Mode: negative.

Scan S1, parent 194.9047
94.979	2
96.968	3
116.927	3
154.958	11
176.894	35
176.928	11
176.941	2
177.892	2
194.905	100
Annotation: Likely inorganic or metal-containing ion. Estimated probability 0.80. Elutes at 15.8 min. CE 35.

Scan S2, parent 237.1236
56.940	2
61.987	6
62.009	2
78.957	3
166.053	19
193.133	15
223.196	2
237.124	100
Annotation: Ion formula probably C12H17N2O3-. A better scan would help confirm this. Elutes at 16.0 min. CE 35.

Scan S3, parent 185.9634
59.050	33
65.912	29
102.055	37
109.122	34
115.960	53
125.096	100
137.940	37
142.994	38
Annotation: Likely inorganic or metal-containing ion. A better scan would help confirm this. Estimated probability 0.78. Elutes at 16.5 min. CE 35.

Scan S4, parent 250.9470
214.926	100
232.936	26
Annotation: Likely inorganic or metal-containing ion. Estimated probability 0.80. Elutes at 16.1 min. CE 35.

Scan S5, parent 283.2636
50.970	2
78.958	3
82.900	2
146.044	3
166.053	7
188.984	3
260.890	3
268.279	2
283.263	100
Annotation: Ion formula probably C18H35O2-. Elutes at 16.2 min. CE 35.

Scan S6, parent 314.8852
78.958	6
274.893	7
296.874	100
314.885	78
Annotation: Likely inorganic or metal-containing ion. A better scan would help confirm this. Estimated probability 0.78. Elutes at 16.1 min. CE 35.

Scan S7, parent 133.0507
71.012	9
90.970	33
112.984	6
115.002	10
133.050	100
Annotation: Ion formula probably C5H9O4-. A better scan would help confirm this. Elutes at 16.5 min. CE 35.

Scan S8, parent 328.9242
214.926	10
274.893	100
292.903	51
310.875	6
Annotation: Likely inorganic or metal-containing ion. Estimated probability 0.80. Elutes at 16.2 min. CE 35.

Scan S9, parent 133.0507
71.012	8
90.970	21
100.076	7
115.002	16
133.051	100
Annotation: Ion formula probably C5H9O4-. A better scan would help confirm this. Elutes at 16.1 min. CE 35.

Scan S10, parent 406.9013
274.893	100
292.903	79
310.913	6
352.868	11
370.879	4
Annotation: Likely inorganic or metal-containing ion. Estimated probability 0.80. Elutes at 15.9 min. CE 35.

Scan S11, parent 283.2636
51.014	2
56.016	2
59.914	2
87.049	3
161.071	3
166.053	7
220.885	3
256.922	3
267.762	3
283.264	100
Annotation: Ion C18H35O2-, likely [M-H]- of C18H36O2; structure open. Elutes at 15.8 min. CE 35.

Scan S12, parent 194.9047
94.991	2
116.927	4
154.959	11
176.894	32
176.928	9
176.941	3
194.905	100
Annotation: Likely inorganic or metal-containing ion. Estimated probability 0.80. Elutes at 16.2 min. CE 35.

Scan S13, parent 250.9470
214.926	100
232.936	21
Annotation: Likely inorganic or metal-containing ion. Estimated probability 0.80. Elutes at 16.5 min. CE 35.

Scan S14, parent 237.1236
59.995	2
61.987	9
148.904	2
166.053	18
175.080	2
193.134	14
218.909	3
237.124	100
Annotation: Ion formula probably C12H17N2O3-. A better scan would help confirm this. Elutes at 16.4 min. CE 35.

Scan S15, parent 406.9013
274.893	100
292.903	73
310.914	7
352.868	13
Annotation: Likely inorganic or metal-containing ion. Estimated probability 0.80. Elutes at 16.4 min. CE 35.

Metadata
Organism or sample type: Mus musculus
Acquired on: Thermo Q Exactive Orbitrap
Genotype: wild type dam
Material: fetal brain
Health: normal pregnancy (euglycemic)
Treatment: 13C-glucose infusion of dam for 3 hours
Time: embryonic day 15
Sample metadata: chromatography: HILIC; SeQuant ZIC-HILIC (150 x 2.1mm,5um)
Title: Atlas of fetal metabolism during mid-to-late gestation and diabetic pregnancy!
